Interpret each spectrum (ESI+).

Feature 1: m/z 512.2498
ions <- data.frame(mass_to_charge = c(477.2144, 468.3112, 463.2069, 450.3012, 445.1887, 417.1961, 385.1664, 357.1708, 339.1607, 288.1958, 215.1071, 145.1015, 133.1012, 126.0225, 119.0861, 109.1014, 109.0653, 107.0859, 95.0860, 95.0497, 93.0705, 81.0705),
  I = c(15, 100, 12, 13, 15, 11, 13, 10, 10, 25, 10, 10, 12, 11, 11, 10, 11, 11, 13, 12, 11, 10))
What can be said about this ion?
Best ion formula, uncertain: C25H38NO10+. A better scan would help confirm this. RT 8.1 min.

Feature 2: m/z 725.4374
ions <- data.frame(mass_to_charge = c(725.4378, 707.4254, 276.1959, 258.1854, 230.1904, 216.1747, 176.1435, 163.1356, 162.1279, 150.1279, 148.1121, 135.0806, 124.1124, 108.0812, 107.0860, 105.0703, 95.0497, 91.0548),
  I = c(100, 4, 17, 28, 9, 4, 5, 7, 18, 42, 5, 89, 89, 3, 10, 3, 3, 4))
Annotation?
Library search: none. Formula candidates: C41H61N2O9+ 0.59. Top candidate: [M+H]+ of C41H60N2O9. If C41H61N2O9+: fragments: 276.1959 C17H26NO2+, 258.1854 C17H24NO+, 230.1904 C16H24N+, 216.1747 C15H22N+, 176.1435 C12H18N+, 162.1279 C11H16N+, 150.1279 C10H16N+, 148.1121 C10H14N+, 135.0806 C9H11O+, 124.1124 C8H14N+, 107.0860 C8H11+, 91.0548 C7H7+. RT 8.1 min.

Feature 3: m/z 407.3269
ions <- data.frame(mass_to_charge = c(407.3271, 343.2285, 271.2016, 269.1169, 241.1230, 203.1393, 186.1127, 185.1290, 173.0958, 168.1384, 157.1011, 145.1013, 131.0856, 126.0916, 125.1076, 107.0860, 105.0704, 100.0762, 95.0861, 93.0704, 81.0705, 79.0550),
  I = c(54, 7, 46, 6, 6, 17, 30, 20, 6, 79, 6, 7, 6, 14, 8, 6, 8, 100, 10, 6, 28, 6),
  annotation = c("precursor", NA, "C14H27N2O3+", NA, NA, "C9H19N2O3+", "C9H16NO3+", "C9H17N2O2+", "C12H13O+", "C10H18NO+", "C12H13+", NA, "C10H11+", "C7H12NO+", "C7H13N2+", "C8H11+", "C8H9+", "C5H10NO+", "C7H11+", "C7H9+", "C6H9+", "C6H7+"))
Which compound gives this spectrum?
C24H43N2O3+; most likely C24H42N2O3 as [M+H]+. No structure assigned. Confidence 0.79. RT 8.2 min.

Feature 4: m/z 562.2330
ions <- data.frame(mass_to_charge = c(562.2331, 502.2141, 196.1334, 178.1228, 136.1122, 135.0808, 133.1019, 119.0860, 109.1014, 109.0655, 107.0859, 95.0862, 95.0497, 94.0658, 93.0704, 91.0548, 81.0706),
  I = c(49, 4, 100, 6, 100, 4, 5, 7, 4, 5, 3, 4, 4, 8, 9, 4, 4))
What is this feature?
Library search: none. Formula candidates: C21H40NO16+ 0.29. Fragments with one fitting formula: 136.1122 C9H14N+, 119.0860 C9H11+, 94.0658 C6H8N+, 93.0704 C7H9+. RT 8.2 min.

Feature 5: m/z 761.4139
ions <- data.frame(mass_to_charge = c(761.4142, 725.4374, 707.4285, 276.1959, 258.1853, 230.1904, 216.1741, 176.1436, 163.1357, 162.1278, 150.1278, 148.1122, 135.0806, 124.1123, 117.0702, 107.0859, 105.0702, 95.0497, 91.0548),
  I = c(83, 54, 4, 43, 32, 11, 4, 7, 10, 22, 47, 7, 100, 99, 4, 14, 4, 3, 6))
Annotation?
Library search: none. No formula scored well. Fragments with one fitting formula: 162.1278 C11H16N+, 150.1278 C10H16N+, 148.1122 C10H14N+, 135.0806 C9H11O+, 124.1123 C8H14N+, 107.0859 C8H11+, 91.0548 C7H7+. RT 8.2 min.

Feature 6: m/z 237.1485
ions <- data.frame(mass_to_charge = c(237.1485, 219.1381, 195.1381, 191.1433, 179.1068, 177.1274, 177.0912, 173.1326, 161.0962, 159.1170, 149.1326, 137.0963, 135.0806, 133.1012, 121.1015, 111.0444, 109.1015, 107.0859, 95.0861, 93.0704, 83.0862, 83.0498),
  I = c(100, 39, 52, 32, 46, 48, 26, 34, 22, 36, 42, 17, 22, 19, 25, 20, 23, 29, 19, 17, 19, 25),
  annotation = c("precursor", "C14H19O2+ (loss of H2O)", "C12H19O2+ (loss of C2H2O)", "C13H19O+ (loss of CH2O2)", "C11H15O2+ (loss of C3H6O)", "C12H17O+ (loss of C2H4O2)", "C11H13O2+ (loss of C3H8O)", "C13H17+ (loss of CH2O2 + H2O)", "C11H13O+ (loss of C3H8O2)", "C12H15+ (loss of C2H6O3)", "C11H17+ (loss of C3H4O3)", "C9H13O+", "C9H11O+", NA, "C9H13+", "C6H7O2+", "C8H13+", "C8H11+", "C7H11+", "C7H9+", "C6H11+", "C5H7O+"))
Which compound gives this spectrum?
C14H21O3+; most likely C14H20O3 as [M+H]+. No structure assigned. Confidence 0.77. RT 8.2 min.

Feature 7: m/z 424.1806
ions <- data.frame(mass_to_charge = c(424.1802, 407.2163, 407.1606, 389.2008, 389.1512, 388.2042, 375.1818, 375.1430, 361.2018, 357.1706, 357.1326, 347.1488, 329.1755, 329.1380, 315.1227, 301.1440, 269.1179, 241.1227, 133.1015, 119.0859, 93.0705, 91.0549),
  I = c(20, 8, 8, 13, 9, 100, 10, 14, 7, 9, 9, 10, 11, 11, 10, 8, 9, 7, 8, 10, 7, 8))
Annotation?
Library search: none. No formula scored well. Neutral losses: HCl to 388.2042. Fragments with one fitting formula: 119.0859 C9H11+, 93.0705 C7H9+, 91.0549 C7H7+. RT 8.2 min.

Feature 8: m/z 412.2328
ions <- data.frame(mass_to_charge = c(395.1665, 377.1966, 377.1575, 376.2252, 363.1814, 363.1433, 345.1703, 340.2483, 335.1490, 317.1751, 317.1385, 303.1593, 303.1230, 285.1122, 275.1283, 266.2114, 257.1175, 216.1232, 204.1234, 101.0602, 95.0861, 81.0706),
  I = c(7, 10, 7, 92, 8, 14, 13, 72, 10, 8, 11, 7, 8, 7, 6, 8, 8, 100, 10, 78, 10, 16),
  annotation = c(NA, "C21H29O6+ (loss of H2O + NH3)", NA, NA, "C20H27O6+ (loss of CH7NO)", NA, "C20H25O5+ (loss of CH9NO2)", NA, "C18H23O6+ (loss of C3H11NO)", "C19H25O4+ (loss of C2H9NO3)", "C18H21O5+ (loss of C3H13NO2)", "C18H23O4+", NA, NA, NA, "C16H28NO2+", NA, "C10H18NO4+", "C9H18NO4+", "C5H9O2+", "C7H11+", "C6H9+"))
Which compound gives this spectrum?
Best ion formula, uncertain: C21H34NO7+. Confidence 0.72. RT 8.3 min.

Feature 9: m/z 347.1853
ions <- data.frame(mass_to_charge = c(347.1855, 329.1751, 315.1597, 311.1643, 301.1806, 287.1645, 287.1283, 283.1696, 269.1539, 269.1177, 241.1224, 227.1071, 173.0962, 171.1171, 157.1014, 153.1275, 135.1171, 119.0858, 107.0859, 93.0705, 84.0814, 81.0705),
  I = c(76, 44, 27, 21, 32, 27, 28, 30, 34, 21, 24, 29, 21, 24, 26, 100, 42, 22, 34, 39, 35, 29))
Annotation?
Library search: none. No formula scored well. Neutral losses: H2O to 329.1751, CH2O2 to 301.1806, C2H4O2 to 287.1645, CH2O2 + H2O to 283.1696. Fragments with one fitting formula: 173.0962 C12H13O+, 171.1171 C13H15+, 157.1014 C12H13+, 153.1275 C10H17O+, 135.1171 C10H15+, 119.0858 C9H11+, 107.0859 C8H11+, 93.0705 C7H9+, 84.0814 C5H10N+, 81.0705 C6H9+. Often a marker: 84.0814 (lysine or pipecolate immonium); isomers are possible. RT 8.3 min.

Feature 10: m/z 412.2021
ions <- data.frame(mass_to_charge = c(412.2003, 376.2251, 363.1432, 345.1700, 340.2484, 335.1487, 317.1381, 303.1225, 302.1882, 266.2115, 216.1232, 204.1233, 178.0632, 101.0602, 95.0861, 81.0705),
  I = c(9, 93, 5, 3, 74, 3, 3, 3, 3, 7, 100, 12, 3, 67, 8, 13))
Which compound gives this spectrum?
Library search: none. No formula scored well. Fragments with one fitting formula: 101.0602 C5H9O2+, 95.0861 C7H11+, 81.0705 C6H9+. RT 8.3 min.

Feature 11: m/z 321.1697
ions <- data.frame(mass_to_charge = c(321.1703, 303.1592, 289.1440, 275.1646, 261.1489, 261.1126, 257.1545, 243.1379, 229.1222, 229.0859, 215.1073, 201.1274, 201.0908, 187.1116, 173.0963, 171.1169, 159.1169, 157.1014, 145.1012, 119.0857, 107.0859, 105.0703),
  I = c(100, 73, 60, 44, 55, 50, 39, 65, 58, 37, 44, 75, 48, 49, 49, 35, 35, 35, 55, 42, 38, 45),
  annotation = c("precursor", "C18H23O4+ (loss of H2O)", "C17H21O4+ (loss of CH4O)", "C17H23O3+ (loss of CH2O2)", "C16H21O3+ (loss of C2H4O2)", "C15H17O4+ (loss of C3H8O)", "C17H21O2+ (loss of CH2O2 + H2O)", "C16H19O2+ (loss of C2H6O3)", "C15H17O2+ (loss of C3H8O3)", NA, "C14H15O2+", "C14H17O+", "C13H13O2+", "C13H15O+", "C12H13O+", "C13H15+", "C12H15+", "C12H13+", NA, "C9H11+", "C8H11+", "C8H9+"))
Identity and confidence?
C18H25O5+; most likely C18H24O5 as [M+H]+. No structure assigned. Confidence 0.86. RT 8.3 min.

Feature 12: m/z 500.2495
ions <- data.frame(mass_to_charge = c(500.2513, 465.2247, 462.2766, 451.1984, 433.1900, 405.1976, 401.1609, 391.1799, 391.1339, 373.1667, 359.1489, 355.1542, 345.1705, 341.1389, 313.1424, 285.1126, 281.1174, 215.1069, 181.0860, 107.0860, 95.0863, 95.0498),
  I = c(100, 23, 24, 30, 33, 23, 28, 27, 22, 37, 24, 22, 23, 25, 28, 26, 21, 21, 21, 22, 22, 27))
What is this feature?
The ion is C24H38NO10+. This ion alone may not settle the call. RT 8.3 min.

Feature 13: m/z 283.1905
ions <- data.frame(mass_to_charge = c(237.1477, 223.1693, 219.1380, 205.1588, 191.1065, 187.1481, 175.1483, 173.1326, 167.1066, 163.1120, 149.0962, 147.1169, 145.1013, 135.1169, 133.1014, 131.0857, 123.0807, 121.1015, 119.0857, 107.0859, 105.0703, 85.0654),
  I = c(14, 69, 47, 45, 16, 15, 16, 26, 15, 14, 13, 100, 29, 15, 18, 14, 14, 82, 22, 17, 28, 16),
  annotation = c(NA, "C14H23O2+ (loss of C2H4O2)", "C14H19O2+ (loss of C2H8O2)", "C14H21O+ (loss of C2H6O3)", NA, "C14H19+ (loss of C2H8O4)", "C13H19+", "C13H17+", "C10H15O2+", "C11H15O+", "C10H13O+", "C11H15+", NA, "C10H15+", NA, "C10H11+", "C8H11O+", "C9H13+", "C9H11+", "C8H11+", "C8H9+", "C5H9O+"))
Which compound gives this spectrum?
C16H27O4+; most likely C16H26O4 as [M+H]+. No structure assigned. Confidence 0.81. RT 8.3 min.

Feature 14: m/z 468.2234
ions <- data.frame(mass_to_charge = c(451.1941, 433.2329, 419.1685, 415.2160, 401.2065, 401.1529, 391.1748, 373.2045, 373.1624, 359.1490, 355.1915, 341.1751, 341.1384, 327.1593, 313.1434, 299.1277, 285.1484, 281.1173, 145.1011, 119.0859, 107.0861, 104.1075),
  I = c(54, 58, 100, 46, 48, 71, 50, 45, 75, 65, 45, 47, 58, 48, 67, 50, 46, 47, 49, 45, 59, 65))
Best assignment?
The ion is C23H34NO9+. RT 8.4 min.

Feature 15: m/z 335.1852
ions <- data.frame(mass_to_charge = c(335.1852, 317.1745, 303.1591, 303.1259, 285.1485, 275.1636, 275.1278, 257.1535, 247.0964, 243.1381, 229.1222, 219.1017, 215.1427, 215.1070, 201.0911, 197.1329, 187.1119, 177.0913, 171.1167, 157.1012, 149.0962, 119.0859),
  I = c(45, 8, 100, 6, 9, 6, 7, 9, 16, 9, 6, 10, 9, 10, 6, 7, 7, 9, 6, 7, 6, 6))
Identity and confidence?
The ion is C19H27O5+. RT 8.4 min.

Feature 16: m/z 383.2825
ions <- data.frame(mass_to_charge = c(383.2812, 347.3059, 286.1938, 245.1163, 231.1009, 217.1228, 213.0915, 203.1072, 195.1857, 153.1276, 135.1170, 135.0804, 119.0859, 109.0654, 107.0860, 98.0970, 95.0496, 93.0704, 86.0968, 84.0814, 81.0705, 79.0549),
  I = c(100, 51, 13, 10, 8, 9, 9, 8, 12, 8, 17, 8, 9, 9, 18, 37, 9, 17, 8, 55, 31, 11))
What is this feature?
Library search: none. No formula scored well. Neutral losses: HCl to 347.3059. Fragments with one fitting formula: 153.1276 C10H17O+, 135.1170 C10H15+, 135.0804 C9H11O+, 119.0859 C9H11+, 109.0654 C7H9O+, 107.0860 C8H11+, 98.0970 C6H12N+, 95.0496 C6H7O+, 93.0704 C7H9+, 86.0968 C5H12N+, 84.0814 C5H10N+, 81.0705 C6H9+, 79.0549 C6H7+. Often a marker: 84.0814 (lysine or pipecolate immonium); isomers are possible. RT 8.4 min.

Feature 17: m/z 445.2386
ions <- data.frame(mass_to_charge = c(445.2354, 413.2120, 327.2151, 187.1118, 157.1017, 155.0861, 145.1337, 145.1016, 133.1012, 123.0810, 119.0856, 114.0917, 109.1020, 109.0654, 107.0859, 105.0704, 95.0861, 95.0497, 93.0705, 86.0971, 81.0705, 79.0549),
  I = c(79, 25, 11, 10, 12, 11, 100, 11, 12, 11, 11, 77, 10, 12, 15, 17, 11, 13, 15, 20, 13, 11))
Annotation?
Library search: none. No formula scored well. Fragments with one fitting formula: 157.1017 C12H13+, 155.0861 C12H11+, 145.1337 C7H17N2O+, 123.0810 C8H11O+, 119.0856 C9H11+, 114.0917 C6H12NO+, 109.1020 C8H13+, 109.0654 C7H9O+, 107.0859 C8H11+, 105.0704 C8H9+, 95.0861 C7H11+, 95.0497 C6H7O+, 93.0705 C7H9+, 86.0971 C5H12N+, 81.0705 C6H9+, 79.0549 C6H7+. Often a marker: 86.0971 (leucine or isoleucine immonium); isomers are possible. RT 8.4 min.

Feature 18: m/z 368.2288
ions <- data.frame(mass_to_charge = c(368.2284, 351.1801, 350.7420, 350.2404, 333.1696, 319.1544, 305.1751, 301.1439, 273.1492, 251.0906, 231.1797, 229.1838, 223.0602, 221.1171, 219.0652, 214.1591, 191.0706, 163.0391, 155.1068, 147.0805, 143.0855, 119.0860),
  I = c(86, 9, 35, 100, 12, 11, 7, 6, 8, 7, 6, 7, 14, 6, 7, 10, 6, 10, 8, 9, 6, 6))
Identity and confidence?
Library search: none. No formula scored well. Fragments with one fitting formula: 155.1068 C9H15O2+, 147.0805 C10H11O+, 119.0860 C9H11+. RT 8.4 min.

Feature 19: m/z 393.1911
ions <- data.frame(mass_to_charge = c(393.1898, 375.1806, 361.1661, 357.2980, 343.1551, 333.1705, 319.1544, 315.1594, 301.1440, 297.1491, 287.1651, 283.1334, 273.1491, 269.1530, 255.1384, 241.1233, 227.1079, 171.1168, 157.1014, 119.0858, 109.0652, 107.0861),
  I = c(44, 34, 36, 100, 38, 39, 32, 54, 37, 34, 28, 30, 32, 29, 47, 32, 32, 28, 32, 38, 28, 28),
  annotation = c("precursor", "C21H27O6+ (loss of H2O)", "C20H25O6+ (loss of CH4O)", NA, "C20H23O5+ (loss of CH6O2)", "C19H25O5+ (loss of C2H4O2)", "C18H23O5+ (loss of C3H6O2)", "C19H23O4+ (loss of C2H6O3)", "C18H21O4+ (loss of C3H8O3)", "C19H21O3+ (loss of C2H8O4)", "C18H23O3+", "C18H19O3+", "C17H21O3+", NA, "C17H19O2+", "C16H17O2+", "C15H15O2+", "C13H15+", "C12H13+", "C9H11+", "C7H9O+", "C8H11+"))
Identity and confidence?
The ion is C21H29O7+. Confidence 0.98. RT 8.5 min.

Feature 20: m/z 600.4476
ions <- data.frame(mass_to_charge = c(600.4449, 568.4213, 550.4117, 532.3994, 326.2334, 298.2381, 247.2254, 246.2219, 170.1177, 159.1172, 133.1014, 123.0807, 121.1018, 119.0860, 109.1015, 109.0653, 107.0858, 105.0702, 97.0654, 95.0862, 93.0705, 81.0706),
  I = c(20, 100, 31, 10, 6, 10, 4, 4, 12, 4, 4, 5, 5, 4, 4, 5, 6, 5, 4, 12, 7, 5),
  annotation = c("precursor", "C32H58NO7+ (loss of CH4O)", "C32H56NO6+ (loss of CH6O2)", NA, "C18H32NO4+", "C17H32NO3+", NA, "C17H28N+", "C9H16NO2+", "C12H15+", NA, "C8H11O+", "C9H13+", "C9H11+", "C8H13+", "C7H9O+", "C8H11+", "C8H9+", "C6H9O+", "C7H11+", "C7H9+", "C6H9+"))
What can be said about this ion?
Best ion formula, uncertain: C33H62NO8+. Confidence 0.72. RT 8.5 min.

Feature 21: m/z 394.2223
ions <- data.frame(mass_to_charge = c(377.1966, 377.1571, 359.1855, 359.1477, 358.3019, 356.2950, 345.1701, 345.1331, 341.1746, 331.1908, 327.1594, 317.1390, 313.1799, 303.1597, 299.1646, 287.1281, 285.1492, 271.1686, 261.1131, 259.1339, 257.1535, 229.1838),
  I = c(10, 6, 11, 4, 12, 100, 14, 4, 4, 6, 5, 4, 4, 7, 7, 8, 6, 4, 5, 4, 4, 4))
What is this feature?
C21H32NO6+; most likely C21H28O6 as [M+NH4]+. No structure assigned. Some main peaks are unassigned, so the spectrum may be mixed. RT 8.5 min.

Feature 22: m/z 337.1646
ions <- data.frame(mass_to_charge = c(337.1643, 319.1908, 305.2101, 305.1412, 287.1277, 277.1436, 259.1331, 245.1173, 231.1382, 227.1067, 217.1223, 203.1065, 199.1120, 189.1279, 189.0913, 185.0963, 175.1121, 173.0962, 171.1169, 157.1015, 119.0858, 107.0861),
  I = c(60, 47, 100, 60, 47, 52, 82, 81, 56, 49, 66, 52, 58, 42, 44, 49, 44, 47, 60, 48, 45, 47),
  annotation = c("precursor", NA, NA, NA, NA, "C16H21O4+ (loss of C2H4O2)", "C16H19O3+ (loss of C2H6O3)", "C15H17O3+ (loss of C3H8O3)", "C15H19O2+", "C15H15O2+", "C14H17O2+", "C13H15O2+", "C14H15O+", "C13H17O+", "C12H13O2+", "C13H13O+", "C12H15O+", "C12H13O+", "C13H15+", "C12H13+", "C9H11+", "C8H11+"))
What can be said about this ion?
C18H25O6+; most likely C18H24O6 as [M+H]+. No structure assigned. Confidence 0.85. RT 8.5 min.

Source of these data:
Source given for the study: environmental samples
Instrument: Q Exactive
Preparation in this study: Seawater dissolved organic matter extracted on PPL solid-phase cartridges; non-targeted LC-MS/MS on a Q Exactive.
Extract: PPL solid-phase extraction
Material: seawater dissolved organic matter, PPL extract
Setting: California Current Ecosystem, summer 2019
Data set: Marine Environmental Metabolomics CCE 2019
